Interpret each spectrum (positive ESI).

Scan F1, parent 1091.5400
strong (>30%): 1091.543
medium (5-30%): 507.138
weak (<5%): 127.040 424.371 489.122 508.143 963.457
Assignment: Likely Soyasaponin bg, CC1=C(O)C(=O)CC(OC2CC(C)(C)CC3C4=CCC5C6(C)CCC(OC7OC(C(=O)O)C(O)C(O)C7OC7OC(CO)C(O)C(O)C7OC7OC(C)C(O)C(O)C7O)C(C)(CO)C6CCC5(C)C4(C)CCC23C)O1 or a close isomer (C54H84O21, [M+Na]+). Class: Prenol lipids. A better scan would help confirm this. Eluted at 6.3 min.
Structure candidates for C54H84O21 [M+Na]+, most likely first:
  Soyasaponin bg, CC1=C(O)C(=O)CC(OC2CC(C)(C)CC3C4=CCC5C6(C)CCC(OC7OC(C(=O)O)C(O)C(O)C7OC7OC(CO)C(O)C(O)C7OC7OC(C)C(O)C(O)C7O)C(C)(CO)C6CCC5(C)C4(C)CCC23C)O1: 74%
  something else: 26%
Peaks:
  m/z 127.040 C6H7O3+
  m/z 424.371 C30H48O+•
  m/z 489.122 C18H26NaO14+
  m/z 963.457 C47H72NaO19+
  m/z 1091.543 precursor

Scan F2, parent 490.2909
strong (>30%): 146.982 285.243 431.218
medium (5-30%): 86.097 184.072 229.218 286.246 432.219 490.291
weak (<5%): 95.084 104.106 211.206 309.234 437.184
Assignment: A weak lead: LPC 14:0, C22H46NO7P, [M+Na]+. Eluted at 6.5 min.
Peaks:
  m/z 86.097 C5H12N+
  m/z 146.982 C2H5NaO4P+
  m/z 211.206 C14H27O+
  m/z 285.243 C17H33O3+
  m/z 431.218 C19H37NaO7P+ (C3H9N lost)
  m/z 490.291 precursor

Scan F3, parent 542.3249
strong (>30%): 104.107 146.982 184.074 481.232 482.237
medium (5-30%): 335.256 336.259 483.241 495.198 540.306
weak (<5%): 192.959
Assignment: Composition C28H49NO7P+; not identified further. Some main peaks are unassigned, so the spectrum may be mixed. Eluted at 6.6 min.

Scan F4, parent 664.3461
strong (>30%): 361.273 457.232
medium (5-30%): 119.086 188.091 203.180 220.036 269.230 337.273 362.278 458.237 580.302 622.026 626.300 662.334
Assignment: C31H55NO12P+; most likely C31H54NO12P as [M+H]+. No structure assigned. Eluted at 6.7 min.
Structure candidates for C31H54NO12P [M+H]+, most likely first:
  CCCCCC=CCC=CCC=CCC=CCCCC(=O)OC(CO)COP(=O)(O)OCCNCC1(O)OCC(O)C(O)C1O (in silico): 15%
  CCCCCC=CCC=CCC=CCC=CCCCC(=O)OCC(O)COP(=O)(O)OCCNCC1(O)OCC(O)C(O)C1O (in silico): 6%
  something else: 79%
Peaks:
  m/z 119.086 C9H11+
  m/z 203.180 C15H23+
  m/z 220.036 C11H8O5+•
  m/z 337.273 C21H37O3+
  m/z 361.273 C23H37O3+
  m/z 457.232 C22H35NO9+•

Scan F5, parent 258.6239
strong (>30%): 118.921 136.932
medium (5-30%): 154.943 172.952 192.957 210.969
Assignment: Likely inorganic or metal-containing ion. Eluted at 6.9 min.

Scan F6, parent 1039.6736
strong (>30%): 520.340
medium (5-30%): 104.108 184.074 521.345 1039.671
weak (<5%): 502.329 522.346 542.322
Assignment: Best ion formula, uncertain: C52H101N2O14P2+. Some main peaks are unassigned, so the spectrum may be mixed. Eluted at 7.0 min.

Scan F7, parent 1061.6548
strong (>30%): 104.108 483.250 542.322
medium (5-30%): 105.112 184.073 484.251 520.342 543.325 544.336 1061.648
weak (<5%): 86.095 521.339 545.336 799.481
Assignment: Best ion formula, uncertain: C52H100N2NaO14P2+. Some main peaks are unassigned, so the spectrum may be mixed. Eluted at 7.0 min.

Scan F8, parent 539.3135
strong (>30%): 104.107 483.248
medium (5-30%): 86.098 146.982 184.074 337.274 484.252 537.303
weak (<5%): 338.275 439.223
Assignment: Best ion formula, uncertain: C27H49NaO7P+. This ion alone may not settle the call. Eluted at 7.0 min.
Peaks:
  m/z 146.982 C2H5NaO4P+
  m/z 184.074 C9H12O4+•
  m/z 337.274 C21H37O3+
  m/z 483.248 C23H41NaO7P+ (C4H8 lost)

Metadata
Source given for the study: food metagenome
Instrument: maXis
Preparation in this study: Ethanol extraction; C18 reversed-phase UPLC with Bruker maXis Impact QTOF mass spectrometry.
Sample metadata: material: food; method: C18 RP-UPLC, Bruker maXis Impact QTOF; extract: ethanol
Data set: ONR - Human Diet - QTOF
Accession: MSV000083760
